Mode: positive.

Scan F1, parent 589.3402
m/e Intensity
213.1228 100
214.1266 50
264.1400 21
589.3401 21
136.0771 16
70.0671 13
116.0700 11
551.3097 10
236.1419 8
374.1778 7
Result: C30H46N5O7+; most likely C30H45N5O7 as [M+H]+. No structure assigned. Likely class: Polypeptides. The selected precursor is its M+1 isotope peak. Estimated probability 0.90. Observed at 9.6 min.

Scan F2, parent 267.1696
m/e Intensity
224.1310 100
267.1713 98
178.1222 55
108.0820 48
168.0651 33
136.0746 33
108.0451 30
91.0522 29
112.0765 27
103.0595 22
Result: C14H23N2O3+; most likely C14H22N2O3 as [M+H]+. No structure assigned. Observed at 9.7 min.

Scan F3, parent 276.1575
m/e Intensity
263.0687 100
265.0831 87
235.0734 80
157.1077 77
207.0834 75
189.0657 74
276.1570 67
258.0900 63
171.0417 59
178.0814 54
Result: Formula: undetermined. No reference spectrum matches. Observed at 9.7 min.

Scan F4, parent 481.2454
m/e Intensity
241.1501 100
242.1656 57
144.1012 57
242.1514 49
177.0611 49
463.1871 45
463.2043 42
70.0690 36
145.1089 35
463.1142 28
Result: Tentative composition C22H34N5O7+. The selected precursor is its M+1 isotope peak. Estimated probability 0.75. Observed at 9.7 min.

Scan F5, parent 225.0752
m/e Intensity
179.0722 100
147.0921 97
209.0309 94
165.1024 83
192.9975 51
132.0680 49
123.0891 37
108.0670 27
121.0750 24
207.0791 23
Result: Formula: undetermined. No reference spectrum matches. Observed at 9.7 min.

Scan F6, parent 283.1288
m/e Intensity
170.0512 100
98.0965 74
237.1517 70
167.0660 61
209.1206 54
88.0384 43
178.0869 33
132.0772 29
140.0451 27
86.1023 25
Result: Tentative composition C13H19N2O5+. Another ion of the same compound would help confirm this. Observed at 9.7 min.

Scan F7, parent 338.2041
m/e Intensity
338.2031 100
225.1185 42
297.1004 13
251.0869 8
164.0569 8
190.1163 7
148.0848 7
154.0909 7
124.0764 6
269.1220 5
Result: The ion is C15H29N3NaO4+. Another ion of the same compound would help confirm this. Observed at 9.7 min.

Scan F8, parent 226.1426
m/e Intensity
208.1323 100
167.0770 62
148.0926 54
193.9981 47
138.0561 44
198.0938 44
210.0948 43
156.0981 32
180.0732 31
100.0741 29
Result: Losses from the precursor: H2O to 208.1323. Formula: undetermined. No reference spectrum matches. Observed at 9.7 min.

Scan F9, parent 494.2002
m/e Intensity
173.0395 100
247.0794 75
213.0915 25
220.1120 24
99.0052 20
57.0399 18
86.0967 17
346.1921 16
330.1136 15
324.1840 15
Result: Low-mass fragments fit 86.0967 C5H12N+. Often a marker: 86.0967 (leucine or isoleucine immonium); isomers are possible. Formula: undetermined. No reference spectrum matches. Observed at 9.7 min.

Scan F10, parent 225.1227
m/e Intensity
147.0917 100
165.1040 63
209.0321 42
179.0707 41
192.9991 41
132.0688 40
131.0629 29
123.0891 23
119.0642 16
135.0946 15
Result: Tentative composition C11H17N2O3+. The call may need more than this one scan. Some main peaks are unassigned, so the spectrum may be mixed. Observed at 9.7 min.

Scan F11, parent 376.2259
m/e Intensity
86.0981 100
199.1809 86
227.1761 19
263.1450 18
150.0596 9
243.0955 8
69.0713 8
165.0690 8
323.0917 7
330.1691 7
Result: The ion is C17H34N3O4S+. Estimated probability 0.99. Observed at 9.7 min.
Assigned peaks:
150.0596 C5H12NO2S+
199.1809 C11H23N2O+
227.1761 C12H23N2O2+

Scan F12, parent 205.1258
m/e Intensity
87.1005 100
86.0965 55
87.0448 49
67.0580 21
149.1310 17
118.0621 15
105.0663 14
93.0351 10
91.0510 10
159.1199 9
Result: The ion is C9H18NO4+. The selected precursor is its M+1 isotope peak. Observed at 9.7 min.

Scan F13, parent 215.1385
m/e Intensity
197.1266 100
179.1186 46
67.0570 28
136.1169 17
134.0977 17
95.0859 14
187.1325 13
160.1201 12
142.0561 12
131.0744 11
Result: The ion is C10H19N2O3+. Observed at 9.8 min.

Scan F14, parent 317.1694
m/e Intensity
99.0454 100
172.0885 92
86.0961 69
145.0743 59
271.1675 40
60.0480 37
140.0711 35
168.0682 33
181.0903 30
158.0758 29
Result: Formula candidates: C14H25N2O6+ (score 0.78, explains 77%). Top candidate: [M+H]+ of C14H24N2O6. Under C14H25N2O6+: peaks explained: 271.1675 C13H23N2O4+, 140.0711 C7H10NO2+, 99.0454 C5H7O2+, 86.0961 C5H12N+. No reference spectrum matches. Observed at 9.8 min.

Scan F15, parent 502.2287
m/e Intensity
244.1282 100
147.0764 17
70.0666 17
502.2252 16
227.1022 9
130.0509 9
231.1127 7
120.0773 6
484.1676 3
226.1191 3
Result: Likely NC(=O)CCC(NC(=O)C1CCCN1C(=O)C(Cc1ccccc1)NC(=O)C1CCC(=O)N1)C(=O)O or a close isomer (C24H31N5O7, [M+H]+). Likely class: Polypeptides. Estimated probability 0.71. Observed at 9.8 min.
Assigned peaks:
120.0773 C3H10N3O2+
130.0509 C5H8NO3+
147.0764 C5H11N2O3+
227.1022 C10H15N2O4+
231.1127 C13H15N2O2+
244.1282 C10H18N3O4+
502.2252 C24H32N5O7+ (precursor)
Possible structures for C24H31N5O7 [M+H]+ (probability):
NC(=O)CCC(NC(=O)C1CCCN1C(=O)C(Cc1ccccc1)NC(=O)C1CCC(=O)N1)C(=O)O (71%)
not listed (29%)

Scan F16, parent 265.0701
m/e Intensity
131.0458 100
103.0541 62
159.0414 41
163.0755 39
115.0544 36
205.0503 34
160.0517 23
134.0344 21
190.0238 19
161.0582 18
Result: Losses from the precursor: C2H4O2 to 205.0503. Low-mass fragments fit 115.0544 C9H7+, 103.0541 C8H7+. Formula: undetermined. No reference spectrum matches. Observed at 9.8 min.

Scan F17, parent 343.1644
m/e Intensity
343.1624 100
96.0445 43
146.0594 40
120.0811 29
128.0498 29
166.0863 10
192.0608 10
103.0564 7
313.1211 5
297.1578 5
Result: C19H23N2O4+; most likely C19H22N2O4 as [M+H]+. No structure assigned. Likely class: Carboxylic acids and derivatives. Estimated probability 0.80. Observed at 9.8 min.
Assigned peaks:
96.0445 C5H6NO+
120.0811 C8H10N+
128.0498 C9H6N+
146.0594 C9H8NO+
166.0863 C9H12NO2+
297.1578 C18H21N2O2+
343.1624 C19H23N2O4+ (precursor)

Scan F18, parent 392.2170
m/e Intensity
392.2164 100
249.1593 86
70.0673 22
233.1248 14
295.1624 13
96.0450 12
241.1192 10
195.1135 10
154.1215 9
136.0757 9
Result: C20H30N3O5+; most likely C20H29N3O5 as [M+H]+. No structure assigned. Estimated probability 0.82. Observed at 9.8 min.
Assigned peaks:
96.0450 C5H6NO+
136.0757 C8H10NO+
154.1215 C9H16NO+
195.1135 C10H15N2O2+
241.1192 C11H17N2O4+
249.1593 C14H21N2O2+
392.2164 C20H30N3O5+ (precursor)

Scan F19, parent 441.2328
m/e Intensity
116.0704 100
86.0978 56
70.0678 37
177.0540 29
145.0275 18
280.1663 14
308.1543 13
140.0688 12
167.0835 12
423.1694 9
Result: C20H33N4O7+; most likely C20H32N4O7 as [M+H]+. No structure assigned. Estimated probability 0.85. Observed at 9.8 min.
Assigned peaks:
86.0978 C5H12N+
116.0704 C5H10NO2+
177.0540 C10H9O3+
280.1663 C14H22N3O3+
Possible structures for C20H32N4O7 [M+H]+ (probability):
CCC(C)C(NC(=O)C(NC(=O)C1CCC(=O)N1)C(C)O)C(=O)N1CCCC1C(=O)O (in silico) (5%)
CC(C)CC(NC(=O)C(NC(=O)C1CCC(=O)N1)C(C)O)C(=O)N1CCCC1C(=O)O (in silico) (5%)
not listed (90%)

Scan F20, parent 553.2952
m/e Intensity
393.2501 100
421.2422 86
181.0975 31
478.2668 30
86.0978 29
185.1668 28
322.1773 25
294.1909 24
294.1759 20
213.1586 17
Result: Losses from the precursor: C2H5NO2 to 478.2668. Low-mass fragments fit 86.0978 C5H12N+. Often a marker: 86.0978 (leucine or isoleucine immonium); isomers are possible. Formula: undetermined. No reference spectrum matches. Observed at 9.8 min.

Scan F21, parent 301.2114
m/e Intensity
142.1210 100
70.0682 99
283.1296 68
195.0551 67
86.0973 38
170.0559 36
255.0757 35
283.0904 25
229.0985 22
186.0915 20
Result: Tentative composition C15H29N2O4+. Some main peaks are unassigned, so the spectrum may be mixed. Observed at 9.8 min.

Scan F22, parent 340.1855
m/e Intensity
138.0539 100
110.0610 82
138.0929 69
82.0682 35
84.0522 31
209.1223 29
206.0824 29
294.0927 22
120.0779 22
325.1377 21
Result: The ion is C16H26N3O5+. This scan alone may not settle the call. Observed at 9.8 min.

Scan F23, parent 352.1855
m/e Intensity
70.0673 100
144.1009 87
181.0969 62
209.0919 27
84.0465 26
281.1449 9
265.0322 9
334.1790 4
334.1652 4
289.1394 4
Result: C17H26N3O5+; most likely C17H25N3O5 as [M+H]+. No structure assigned. Estimated probability 0.87. Observed at 9.8 min.
Assigned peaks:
144.1009 C7H14NO2+
181.0969 C9H13N2O2+
209.0919 C10H13N2O3+
334.1790 C17H24N3O4+
Possible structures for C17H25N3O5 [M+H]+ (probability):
CCOC(=O)C1CCCN1C(=O)C1CCCN1C(=O)C1CCC(=O)N1 (in silico) (19%)
not listed (81%)

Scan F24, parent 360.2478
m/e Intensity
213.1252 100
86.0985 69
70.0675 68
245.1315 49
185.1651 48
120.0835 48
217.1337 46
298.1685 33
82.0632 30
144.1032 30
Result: Low-mass fragments fit 144.1032 C7H14NO2+. Formula: undetermined. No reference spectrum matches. Observed at 9.8 min.

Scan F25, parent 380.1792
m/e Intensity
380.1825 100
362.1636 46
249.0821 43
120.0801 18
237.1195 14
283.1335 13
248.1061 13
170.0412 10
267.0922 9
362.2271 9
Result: Tentative composition C18H26N3O6+. This scan alone may not settle the call. Observed at 9.8 min.

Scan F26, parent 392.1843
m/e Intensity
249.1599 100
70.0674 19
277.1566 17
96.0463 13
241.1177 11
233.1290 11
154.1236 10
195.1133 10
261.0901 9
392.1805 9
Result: Tentative composition C19H26N3O6+. Another ion of the same compound would help confirm this. Estimated probability 0.57. Observed at 9.8 min.
Assigned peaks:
154.1236 C9H16NO+
195.1133 C10H15N2O2+
233.1290 C13H17N2O2+
241.1177 C11H17N2O4+
249.1599 C14H21N2O2+
261.0901 C18H13O2+
277.1566 C15H21N2O3+
392.1805 C19H26N3O6+ (precursor)

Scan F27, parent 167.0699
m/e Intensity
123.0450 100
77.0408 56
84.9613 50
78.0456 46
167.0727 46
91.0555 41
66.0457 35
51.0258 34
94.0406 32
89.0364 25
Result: C9H11O3+; most likely C9H10O3 as [M+H]+. No structure assigned. Some main peaks are unassigned, so the spectrum may be mixed. Observed at 9.8 min.

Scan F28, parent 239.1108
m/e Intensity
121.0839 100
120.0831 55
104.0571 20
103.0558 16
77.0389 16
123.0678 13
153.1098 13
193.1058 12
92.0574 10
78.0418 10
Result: The ion is C12H16NO4+. The selected precursor is its M+1 isotope peak. Observed at 9.8 min.

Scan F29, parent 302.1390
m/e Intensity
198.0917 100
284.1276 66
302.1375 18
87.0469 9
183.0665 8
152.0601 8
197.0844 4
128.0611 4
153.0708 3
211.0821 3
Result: Tentative composition C17H20NO4+. Estimated probability 0.61. Observed at 9.8 min.
Assigned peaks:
183.0665 C9H11O4+
198.0917 C13H12NO+
284.1276 C17H18NO3+
302.1375 C17H20NO4+ (precursor)

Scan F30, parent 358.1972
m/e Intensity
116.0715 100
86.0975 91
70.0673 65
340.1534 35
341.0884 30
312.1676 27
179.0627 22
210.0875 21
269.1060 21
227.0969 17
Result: C16H28N3O6+; most likely C16H27N3O6 as [M+H]+. No structure assigned. Estimated probability 0.80. Observed at 9.8 min.
Assigned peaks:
86.0975 C5H12N+
116.0715 C5H10NO2+
210.0875 C9H12N3O3+
Possible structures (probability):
Ile-Glu-Pro, CCC(C)C(N)C(=O)NC(CCC(=O)O)C(=O)N1CCCC1C(=O)O as [M+H]+ (9%)
Leu-Glu-Pro, CC(C)CC(N)C(=O)NC(CCC(=O)O)C(=O)N1CCCC1C(=O)O as [M+H]+ (7%)
Glu-Ile-Pro, CCC(C)C(NC(=O)C(N)CCC(=O)O)C(=O)N1CCCC1C(=O)O as [M+H]+ (7%)
CCC(C)C(NC(=O)C1OC1C(C)=O)C(=O)N1CCCC1C(=O)O as [M+NH4]+ (4%)
not listed (73%)

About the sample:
Source given for the study: vinegar
Instrument: Agilent 5977B,  TripleTOF5600
Run details: material: commercial vinegar
Title: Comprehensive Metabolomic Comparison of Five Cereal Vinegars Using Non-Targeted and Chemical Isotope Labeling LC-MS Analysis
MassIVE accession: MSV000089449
